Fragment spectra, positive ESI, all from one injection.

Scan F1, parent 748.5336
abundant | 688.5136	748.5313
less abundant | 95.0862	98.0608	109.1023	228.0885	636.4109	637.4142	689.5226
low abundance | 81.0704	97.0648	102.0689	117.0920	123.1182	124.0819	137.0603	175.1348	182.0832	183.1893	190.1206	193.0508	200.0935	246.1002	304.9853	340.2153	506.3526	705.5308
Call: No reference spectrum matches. No formula scored well. Precursor loses HNCO to 705.5308, C2H4O2 to 688.5136. Low-mass fragments fit 137.0603 C8H9O2+, 98.0608 C5H8NO+, 95.0862 C7H11+, 81.0704 C6H9+. Retention time: 394 s.

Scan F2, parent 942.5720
abundant | 557.1975 [C36H29O6+]	558.1972 [C29H28N5O7+]	559.1984	630.2267 [C37H32N3O7+]	631.2259	632.2243 [C36H32N4O7+•]	685.3698 [C40H51N3O7+•]
less abundant | 81.0707 [C6H9+]	137.0608	277.1830 [C20H23N+•]	280.1243 [C8H18N5O6+]	337.1303 [C18H17N4O3+]	395.1277	498.1875 [C37H24NO+]	499.1908	547.2424 [C31H35N2O7+]	556.2084 [C31H30N3O7+]	560.2087 [C35H30NO6+]	587.2525	599.5102	607.2618	613.4506	633.2429	662.2701	663.2666 [C37H37N5O7+•]	664.2576	684.3781	686.3773 [C40H52N3O7+]
Call: Tentative composition C57H76N5O7+. Another ion of the same compound would help confirm this. Confidence 0.57. Retention time: 416 s.

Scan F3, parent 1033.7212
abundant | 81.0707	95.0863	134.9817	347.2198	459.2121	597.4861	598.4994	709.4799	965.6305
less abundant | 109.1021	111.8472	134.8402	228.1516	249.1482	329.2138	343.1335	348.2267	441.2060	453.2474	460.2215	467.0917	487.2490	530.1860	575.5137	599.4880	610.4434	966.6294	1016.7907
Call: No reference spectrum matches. No formula scored well. Low-mass fragments fit 95.0863 C7H11+, 81.0707 C6H9+. Retention time: 413 s.

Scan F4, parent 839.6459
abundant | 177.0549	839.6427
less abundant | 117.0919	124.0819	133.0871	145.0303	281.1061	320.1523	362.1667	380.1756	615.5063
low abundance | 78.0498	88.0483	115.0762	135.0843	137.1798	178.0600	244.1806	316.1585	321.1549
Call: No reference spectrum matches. No formula scored well. Low-mass fragments fit 117.0919 C6H13O2+, 115.0762 C6H11O2+. Retention time: 389 s.

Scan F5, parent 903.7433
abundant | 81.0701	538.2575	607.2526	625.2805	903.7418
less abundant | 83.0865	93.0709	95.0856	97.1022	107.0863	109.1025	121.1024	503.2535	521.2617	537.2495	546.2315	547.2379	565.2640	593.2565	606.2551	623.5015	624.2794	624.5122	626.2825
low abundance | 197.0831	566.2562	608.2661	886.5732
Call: Composition C57H100NaO6+; not identified further. Another ion of the same compound would help confirm this. Retention time: 405 s.

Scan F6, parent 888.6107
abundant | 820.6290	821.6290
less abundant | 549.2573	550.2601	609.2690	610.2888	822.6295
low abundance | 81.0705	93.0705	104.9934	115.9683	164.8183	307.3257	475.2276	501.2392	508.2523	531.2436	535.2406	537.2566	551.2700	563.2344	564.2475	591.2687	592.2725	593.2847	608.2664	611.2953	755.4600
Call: Tentative composition C49H88NNaO9P+. Another ion of the same compound would help confirm this. Retention time: 392 s.

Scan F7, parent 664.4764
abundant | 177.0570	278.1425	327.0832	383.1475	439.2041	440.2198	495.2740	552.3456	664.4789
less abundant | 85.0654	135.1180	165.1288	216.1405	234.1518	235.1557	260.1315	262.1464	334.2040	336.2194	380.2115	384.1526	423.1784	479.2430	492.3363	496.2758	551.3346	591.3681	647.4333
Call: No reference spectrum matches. No formula scored well. Low-mass fragments fit 85.0654 C5H9O+. Retention time: 384 s.

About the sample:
Species: Zea mays with Bacillus subtilis
Instrument: Q-Exactive
Preparation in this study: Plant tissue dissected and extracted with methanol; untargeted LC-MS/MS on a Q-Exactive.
Material: corn plant tissue
Treatment: Bacillus subtilis inoculation
Extract: methanol
Study: Corn-Bacillus Interaction V
Tags: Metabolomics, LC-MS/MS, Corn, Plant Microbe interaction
